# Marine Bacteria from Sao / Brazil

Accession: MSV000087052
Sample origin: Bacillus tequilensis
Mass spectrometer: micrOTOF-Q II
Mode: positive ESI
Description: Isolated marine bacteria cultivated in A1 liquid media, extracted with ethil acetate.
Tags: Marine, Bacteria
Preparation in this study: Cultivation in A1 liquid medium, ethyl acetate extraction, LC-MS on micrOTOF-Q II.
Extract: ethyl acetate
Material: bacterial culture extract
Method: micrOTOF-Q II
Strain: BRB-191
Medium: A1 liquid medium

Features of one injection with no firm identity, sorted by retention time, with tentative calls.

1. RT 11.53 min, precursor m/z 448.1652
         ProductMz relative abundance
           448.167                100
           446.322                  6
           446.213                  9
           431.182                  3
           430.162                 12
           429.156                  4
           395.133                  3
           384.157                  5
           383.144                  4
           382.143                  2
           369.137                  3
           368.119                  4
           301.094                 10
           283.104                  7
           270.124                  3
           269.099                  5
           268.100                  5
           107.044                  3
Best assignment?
Precursor loses C6H12O6 to 268.100.

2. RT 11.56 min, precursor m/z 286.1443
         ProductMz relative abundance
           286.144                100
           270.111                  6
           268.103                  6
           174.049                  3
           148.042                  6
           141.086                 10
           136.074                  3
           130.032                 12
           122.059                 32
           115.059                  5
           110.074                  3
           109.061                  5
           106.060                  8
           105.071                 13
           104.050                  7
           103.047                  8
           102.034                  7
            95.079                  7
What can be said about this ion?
Small ions: 102.034 C7H4N+.

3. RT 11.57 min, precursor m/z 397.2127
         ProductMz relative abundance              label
           395.236                  6
           381.182                  4      C22H25N2O4+
           380.141                  4
           378.156                  2
           377.151                  2
           343.268                  3
           323.163                  3
           312.129                  4
           279.133                  2
           259.142                  3
           258.136                 12
           257.130                100
           157.084                  3
           155.081                  2
           145.076                  9          C9H9N2+
           130.067                  2
           107.050                  3
           105.063                  3
What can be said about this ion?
Best ion formula, uncertain: C23H29N2O4+.

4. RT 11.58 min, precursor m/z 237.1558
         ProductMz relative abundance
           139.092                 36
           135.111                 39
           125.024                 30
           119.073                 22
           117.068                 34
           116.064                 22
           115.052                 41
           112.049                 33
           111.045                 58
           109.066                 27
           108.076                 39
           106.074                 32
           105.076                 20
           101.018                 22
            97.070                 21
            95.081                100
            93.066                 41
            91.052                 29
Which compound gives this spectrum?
Small ions: 135.111 C5H15N2O2+.

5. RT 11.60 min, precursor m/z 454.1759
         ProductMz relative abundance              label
           454.179                 62
           436.166                 28      C27H22N3O3+
           427.183                 31
           426.180                 98      C26H24N3O3+
           409.172                 16
           408.170                 78      C26H22N3O2+
           390.158                 28       C26H20N3O+
           372.144                 49
           371.141                 45
           370.130                 16        C26H16N3+
           359.139                 19      C22H19N2O3+
           358.129                 20
           357.126                 16
           356.120                 18        C25H14N3+
           307.109                100
           290.101                 18
           289.098                 77
           271.087                 45       C18H11N2O+
What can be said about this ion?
Best ion formula, uncertain: C27H24N3O4+.

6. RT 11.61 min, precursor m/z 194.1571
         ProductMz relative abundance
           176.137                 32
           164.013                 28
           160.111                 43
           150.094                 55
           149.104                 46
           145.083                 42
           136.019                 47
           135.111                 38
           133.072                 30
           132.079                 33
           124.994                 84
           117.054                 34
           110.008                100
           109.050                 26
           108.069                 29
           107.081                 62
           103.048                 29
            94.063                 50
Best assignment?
No annotation.

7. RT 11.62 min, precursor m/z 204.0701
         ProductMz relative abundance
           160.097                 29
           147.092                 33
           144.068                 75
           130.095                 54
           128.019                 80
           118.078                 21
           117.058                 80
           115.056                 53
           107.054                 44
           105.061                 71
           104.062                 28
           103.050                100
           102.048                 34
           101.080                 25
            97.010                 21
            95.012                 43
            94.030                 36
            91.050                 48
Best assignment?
Not annotated.

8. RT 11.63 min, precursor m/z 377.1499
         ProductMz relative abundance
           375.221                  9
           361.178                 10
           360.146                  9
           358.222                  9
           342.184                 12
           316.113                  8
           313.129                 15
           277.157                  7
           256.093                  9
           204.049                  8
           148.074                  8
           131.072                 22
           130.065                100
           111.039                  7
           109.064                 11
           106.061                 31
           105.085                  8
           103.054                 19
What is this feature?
Tentative formulas, best first: C22H21N2O4+, score 0.33.

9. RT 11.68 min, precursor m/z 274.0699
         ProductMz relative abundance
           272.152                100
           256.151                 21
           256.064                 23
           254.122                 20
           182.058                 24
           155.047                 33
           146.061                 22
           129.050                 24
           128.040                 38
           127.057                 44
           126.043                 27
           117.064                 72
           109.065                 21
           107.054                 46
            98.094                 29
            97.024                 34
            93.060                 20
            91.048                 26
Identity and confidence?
Small ions: 117.064 C4H9N2O2+.

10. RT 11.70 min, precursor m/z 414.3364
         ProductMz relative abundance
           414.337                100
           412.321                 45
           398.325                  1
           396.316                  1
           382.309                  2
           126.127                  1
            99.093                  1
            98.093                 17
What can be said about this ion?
Composition C27H44NO2+; not identified further.

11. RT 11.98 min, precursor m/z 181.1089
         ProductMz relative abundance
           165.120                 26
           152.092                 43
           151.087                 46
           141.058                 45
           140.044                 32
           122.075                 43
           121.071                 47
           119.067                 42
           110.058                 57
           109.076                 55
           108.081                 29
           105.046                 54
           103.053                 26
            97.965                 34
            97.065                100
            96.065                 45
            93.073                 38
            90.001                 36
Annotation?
Small ions: 109.076 C6H9N2+, 108.081 C7H10N+.

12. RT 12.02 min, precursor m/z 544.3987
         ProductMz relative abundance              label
           544.399                100 C33H54NO5+ precursor
           542.398                  1
           541.374                  1
           400.339                  2       C23H46NO4+
           399.344                  7
           398.341                 34        C27H44NO+
           382.151                  4
           293.119                  1
           287.088                  1
            99.093                  1
            98.094                  4
Best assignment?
Best ion formula, uncertain: C33H54NO5+. Likely class: Steroids and steroid derivatives.
Possible structures for C33H53NO5 [M+H]+ (probability): CC1CCC2C(C)C3CCC4C(CC5C4CC(O)C4CC(OC(=O)CCCCC(=O)O)CCC45C)C3CN2C1 (in silico) (0.11) | CC1CCC2C(C)C3C(CC4C5CC=C6CC(OC7OC(C)C(O)C(O)C7O)CCC6(C)C5CCC43C)N2C1 (in silico) (0.03) | other (0.86)

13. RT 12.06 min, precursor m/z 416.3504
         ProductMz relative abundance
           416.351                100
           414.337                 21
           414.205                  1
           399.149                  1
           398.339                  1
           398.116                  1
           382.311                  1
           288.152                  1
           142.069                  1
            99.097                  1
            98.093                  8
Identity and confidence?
Composition C27H46NO2+; not identified further.

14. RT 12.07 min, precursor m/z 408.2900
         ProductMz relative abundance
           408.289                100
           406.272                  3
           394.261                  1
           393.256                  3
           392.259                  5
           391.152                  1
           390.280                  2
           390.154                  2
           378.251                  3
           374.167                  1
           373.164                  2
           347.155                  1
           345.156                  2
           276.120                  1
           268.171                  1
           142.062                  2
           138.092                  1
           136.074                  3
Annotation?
Precursor loses H2O to 390.280. Small ions: 138.092 C8H12NO+.

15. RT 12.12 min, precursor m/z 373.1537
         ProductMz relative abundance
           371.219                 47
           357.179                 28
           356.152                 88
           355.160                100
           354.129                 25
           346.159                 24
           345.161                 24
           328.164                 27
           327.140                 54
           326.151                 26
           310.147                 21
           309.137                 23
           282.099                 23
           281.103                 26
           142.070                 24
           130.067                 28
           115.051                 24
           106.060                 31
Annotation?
Precursor loses CH2O2 + H2O to 309.137.

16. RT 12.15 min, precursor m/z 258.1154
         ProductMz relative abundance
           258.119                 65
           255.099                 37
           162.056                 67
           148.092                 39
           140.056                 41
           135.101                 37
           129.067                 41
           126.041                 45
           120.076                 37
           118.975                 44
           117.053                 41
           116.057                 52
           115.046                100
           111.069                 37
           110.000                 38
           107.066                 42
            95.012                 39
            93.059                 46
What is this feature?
Small ions: 117.053 C5H9O3+.

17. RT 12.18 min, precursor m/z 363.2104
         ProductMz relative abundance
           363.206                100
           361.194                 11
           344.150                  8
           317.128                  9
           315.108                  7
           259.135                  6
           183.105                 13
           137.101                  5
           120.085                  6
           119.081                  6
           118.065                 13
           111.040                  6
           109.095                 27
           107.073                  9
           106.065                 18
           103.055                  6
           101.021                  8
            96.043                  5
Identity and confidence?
Small ions: 106.065 C7H8N+.

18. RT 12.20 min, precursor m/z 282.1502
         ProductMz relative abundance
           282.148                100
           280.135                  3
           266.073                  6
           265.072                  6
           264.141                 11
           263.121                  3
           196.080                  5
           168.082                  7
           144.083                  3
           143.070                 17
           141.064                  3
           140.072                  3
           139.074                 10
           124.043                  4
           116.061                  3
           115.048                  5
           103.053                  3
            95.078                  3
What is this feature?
Tentative formulas, best first: C15H24NO2S+, score 0.11.

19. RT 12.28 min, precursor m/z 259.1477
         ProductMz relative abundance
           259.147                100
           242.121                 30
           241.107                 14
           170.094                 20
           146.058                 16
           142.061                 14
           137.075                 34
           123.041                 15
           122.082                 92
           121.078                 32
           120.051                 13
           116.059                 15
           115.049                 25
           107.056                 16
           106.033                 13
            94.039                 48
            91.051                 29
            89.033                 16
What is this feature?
Precursor loses NH3 to 242.121.

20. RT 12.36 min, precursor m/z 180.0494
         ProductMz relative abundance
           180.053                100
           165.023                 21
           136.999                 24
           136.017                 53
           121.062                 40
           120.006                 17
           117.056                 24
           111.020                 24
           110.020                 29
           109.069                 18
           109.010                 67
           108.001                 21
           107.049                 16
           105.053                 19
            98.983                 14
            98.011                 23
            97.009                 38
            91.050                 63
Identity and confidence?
Small ions: 105.053 C4H9O3+.

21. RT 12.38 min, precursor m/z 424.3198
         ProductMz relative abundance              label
           424.320                100 C28H42NO2+ precursor
           422.236                  2
           407.322                  4
           406.307                 23        C28H40NO+
           405.192                  3
           388.302                  2         C28H38N+
           349.174                  2
           271.203                  2         C19H27O+
           260.100                  4
           161.068                  1
           145.091                  2
           136.112                  4          C9H14N+
           135.097                  2
           134.096                 14          C9H12N+
           121.086                  2
           117.055                  2
           106.066                  3           C7H8N+
           105.068                  2            C8H9+
What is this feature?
Best ion formula, uncertain: C28H42NO2+.

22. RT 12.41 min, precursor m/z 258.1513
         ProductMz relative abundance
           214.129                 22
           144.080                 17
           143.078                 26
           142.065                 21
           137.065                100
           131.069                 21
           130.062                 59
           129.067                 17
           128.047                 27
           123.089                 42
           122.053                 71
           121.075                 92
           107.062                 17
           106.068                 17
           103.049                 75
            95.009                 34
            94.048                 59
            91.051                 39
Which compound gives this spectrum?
Small ions: 142.065 C10H8N+.

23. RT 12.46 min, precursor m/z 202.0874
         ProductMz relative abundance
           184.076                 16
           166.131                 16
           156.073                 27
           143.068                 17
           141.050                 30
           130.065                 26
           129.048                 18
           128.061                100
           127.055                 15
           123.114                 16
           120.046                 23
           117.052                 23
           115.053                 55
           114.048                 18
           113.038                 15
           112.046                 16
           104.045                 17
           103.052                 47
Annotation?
Precursor loses H2O to 184.076, C2H5NO2 to 127.055. Small ions: 113.038 C9H5+.

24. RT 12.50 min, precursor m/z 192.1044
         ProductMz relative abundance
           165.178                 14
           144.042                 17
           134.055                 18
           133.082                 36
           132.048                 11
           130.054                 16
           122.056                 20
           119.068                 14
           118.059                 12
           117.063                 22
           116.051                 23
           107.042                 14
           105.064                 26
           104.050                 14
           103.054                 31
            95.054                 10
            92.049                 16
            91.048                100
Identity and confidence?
Unassigned.

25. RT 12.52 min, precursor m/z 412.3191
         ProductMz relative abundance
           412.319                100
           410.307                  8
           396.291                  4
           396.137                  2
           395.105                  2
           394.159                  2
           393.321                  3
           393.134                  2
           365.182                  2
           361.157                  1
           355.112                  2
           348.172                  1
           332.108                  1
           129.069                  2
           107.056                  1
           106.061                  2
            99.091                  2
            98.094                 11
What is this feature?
Best ion formula, uncertain: C27H42NO2+. Another ion of the same compound would help confirm this.
